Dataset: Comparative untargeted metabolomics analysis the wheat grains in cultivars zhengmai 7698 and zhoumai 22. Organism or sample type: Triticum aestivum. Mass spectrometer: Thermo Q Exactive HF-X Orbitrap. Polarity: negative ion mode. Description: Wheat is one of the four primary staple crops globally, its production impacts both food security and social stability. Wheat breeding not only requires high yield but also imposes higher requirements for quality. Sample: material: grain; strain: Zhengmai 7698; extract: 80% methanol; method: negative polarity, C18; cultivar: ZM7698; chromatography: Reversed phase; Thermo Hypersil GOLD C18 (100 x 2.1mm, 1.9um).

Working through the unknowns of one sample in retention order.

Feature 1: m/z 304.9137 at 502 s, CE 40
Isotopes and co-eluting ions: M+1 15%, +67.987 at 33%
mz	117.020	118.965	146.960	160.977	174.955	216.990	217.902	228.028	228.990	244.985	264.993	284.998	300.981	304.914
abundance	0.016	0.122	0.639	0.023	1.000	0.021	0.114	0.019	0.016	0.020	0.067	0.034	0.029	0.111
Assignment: Likely inorganic or metal-containing ion. Estimated probability 0.80.

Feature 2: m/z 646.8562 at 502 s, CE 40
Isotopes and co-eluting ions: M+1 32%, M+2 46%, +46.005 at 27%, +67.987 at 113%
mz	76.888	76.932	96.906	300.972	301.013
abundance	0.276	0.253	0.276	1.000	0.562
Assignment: Likely inorganic or metal-containing ion. Estimated probability 0.65.

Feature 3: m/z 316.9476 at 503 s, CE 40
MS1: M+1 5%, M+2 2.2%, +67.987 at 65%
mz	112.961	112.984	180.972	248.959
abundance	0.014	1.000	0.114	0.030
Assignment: Probably not a sample metabolite as such: salt cluster ion, C5HO6F6Na2-. Estimated probability 0.95.

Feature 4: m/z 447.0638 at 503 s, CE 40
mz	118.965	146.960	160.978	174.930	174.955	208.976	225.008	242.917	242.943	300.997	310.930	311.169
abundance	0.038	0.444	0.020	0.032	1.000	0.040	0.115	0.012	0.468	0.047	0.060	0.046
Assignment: Likely inorganic or metal-containing ion. Estimated probability 0.80. The spectrum may be mixed.

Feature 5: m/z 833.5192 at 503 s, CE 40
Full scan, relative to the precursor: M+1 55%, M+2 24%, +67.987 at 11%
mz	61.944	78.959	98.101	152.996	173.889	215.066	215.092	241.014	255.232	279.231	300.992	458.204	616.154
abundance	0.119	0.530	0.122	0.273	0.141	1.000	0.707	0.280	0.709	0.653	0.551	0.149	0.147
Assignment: Best ion formula, uncertain: C43H78O13P-. A better scan would help confirm this.

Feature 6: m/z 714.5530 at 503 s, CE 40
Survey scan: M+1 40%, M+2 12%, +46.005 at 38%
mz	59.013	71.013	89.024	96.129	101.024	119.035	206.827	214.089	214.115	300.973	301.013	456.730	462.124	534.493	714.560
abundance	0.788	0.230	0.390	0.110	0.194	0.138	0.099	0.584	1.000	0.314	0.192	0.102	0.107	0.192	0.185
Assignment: Best ion formula, uncertain: C40H76NO9-.

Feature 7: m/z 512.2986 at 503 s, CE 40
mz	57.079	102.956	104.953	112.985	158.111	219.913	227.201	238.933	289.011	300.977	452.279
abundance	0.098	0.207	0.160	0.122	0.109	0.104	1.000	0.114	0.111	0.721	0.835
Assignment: Tentatively the lipid LPC 14:0 (C22H46NO7P, [M+HCOO]-). The spectrum may be mixed.

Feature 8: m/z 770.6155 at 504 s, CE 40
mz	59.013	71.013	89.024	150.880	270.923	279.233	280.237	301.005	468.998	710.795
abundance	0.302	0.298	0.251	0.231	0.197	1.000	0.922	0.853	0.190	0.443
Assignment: Best ion formula, uncertain: C44H84NO9-. Some main peaks are unassigned, so the spectrum may be mixed. The spectrum may be mixed.

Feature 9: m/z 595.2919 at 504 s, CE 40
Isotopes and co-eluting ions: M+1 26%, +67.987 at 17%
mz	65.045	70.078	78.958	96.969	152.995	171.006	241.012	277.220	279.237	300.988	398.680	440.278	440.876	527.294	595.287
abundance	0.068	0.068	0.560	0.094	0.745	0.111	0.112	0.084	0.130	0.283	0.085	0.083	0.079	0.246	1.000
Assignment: Tentatively the lipid LPI 18:2 (C27H49O12P, [M-H]-). A better scan would help confirm this. Estimated probability 0.62.
Peaks:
- 595.287 C27H48O12P- precursor
- 171.006 C3H8O6P-
- 152.995 C3H6O5P-
- 96.969 H2O4P-
- 78.958 O3P-

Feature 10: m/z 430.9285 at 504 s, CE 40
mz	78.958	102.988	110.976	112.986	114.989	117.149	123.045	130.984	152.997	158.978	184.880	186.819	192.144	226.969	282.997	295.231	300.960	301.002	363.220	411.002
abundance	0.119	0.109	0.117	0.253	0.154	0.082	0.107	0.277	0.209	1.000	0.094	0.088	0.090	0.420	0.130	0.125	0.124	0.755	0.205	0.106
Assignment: Likely inorganic or metal-containing ion. A better scan would help confirm this. Estimated probability 0.78. The spectrum may be mixed.

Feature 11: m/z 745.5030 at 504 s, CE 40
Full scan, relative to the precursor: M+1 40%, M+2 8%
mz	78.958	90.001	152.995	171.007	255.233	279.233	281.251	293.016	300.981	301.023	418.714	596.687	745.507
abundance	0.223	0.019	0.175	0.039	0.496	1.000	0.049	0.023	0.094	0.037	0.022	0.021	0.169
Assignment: Best ion formula, uncertain: C40H74O10P-. The call may need more than this one scan.

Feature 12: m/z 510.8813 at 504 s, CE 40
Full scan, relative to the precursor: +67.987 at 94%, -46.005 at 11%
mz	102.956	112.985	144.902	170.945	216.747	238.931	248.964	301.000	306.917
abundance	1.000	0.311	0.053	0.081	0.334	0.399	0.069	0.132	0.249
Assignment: Likely inorganic or metal-containing ion. Estimated probability 0.80.

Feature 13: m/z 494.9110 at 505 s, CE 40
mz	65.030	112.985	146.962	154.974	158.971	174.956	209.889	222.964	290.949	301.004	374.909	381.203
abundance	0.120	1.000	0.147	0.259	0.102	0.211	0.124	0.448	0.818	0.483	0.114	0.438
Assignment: Likely inorganic or metal-containing ion. Estimated probability 0.65. The spectrum may be mixed.

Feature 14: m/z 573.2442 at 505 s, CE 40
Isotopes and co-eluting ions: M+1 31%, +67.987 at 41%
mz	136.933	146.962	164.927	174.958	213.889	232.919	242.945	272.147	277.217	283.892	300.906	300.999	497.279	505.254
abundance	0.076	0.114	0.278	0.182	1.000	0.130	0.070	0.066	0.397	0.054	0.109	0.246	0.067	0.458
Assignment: Best ion formula, uncertain: C25H43NaO11P-. Another ion of the same compound would help confirm this. Some main peaks are unassigned, so the spectrum may be mixed.

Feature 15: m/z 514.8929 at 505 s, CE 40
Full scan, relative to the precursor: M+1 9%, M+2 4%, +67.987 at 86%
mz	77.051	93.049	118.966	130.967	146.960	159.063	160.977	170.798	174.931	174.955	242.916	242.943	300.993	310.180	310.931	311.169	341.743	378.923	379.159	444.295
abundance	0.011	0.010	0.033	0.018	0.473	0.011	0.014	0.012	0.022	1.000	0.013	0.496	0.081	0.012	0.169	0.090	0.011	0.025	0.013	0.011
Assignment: Likely inorganic or metal-containing ion. A better scan would help confirm this. Estimated probability 0.78.

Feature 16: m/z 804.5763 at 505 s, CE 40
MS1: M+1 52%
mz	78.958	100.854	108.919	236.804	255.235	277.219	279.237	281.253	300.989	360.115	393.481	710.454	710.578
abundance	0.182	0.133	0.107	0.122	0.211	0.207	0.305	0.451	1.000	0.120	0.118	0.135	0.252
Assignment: Composition C43H83NO10P-; not identified further.

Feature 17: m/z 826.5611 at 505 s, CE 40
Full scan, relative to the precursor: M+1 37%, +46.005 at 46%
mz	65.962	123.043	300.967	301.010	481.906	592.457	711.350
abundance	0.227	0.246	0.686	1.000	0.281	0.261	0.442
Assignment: Best ion formula, uncertain: C43H82NNaO10P-. Another ion of the same compound would help confirm this.

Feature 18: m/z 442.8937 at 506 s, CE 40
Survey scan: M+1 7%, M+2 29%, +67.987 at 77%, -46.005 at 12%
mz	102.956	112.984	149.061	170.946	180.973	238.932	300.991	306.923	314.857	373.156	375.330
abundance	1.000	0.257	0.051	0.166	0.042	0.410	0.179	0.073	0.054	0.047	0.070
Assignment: Likely inorganic or metal-containing ion. Estimated probability 0.80.

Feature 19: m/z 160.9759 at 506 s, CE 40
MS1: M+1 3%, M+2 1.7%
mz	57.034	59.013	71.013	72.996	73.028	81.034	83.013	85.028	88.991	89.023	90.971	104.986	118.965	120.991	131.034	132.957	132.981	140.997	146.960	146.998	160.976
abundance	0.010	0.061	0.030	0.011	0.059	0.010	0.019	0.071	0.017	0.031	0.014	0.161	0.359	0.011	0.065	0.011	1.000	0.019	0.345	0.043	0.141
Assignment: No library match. No formula scored well. Neutral losses: CO to 132.981, C2H2O to 118.965.

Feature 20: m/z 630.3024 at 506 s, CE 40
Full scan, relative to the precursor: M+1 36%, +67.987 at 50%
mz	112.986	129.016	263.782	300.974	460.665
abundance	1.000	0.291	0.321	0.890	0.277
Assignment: Best ion formula, uncertain: C28H50NNaO11P-. Another ion of the same compound would help confirm this.

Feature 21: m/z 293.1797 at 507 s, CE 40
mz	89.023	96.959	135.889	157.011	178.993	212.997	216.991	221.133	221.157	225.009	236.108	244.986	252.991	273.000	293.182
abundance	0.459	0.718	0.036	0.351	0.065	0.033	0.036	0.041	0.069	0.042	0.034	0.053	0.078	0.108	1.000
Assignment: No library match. Tentative formulas, best first: C14H29O4S-, score 0.54. If right, neutral C14H30O4S, [M-H]-. Assuming C14H29O4S-: main product ions: 221.157 C11H25O2S-, 96.959 HO4S-, 89.023 C3H5O3-. The spectrum may be mixed.

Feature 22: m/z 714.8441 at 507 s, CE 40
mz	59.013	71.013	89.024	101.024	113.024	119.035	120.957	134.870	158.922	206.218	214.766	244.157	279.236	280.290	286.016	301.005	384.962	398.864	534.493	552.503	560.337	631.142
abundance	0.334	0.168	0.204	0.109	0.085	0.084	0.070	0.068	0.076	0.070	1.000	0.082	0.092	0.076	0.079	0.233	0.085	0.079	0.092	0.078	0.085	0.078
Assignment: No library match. No formula scored well. The spectrum may be mixed.
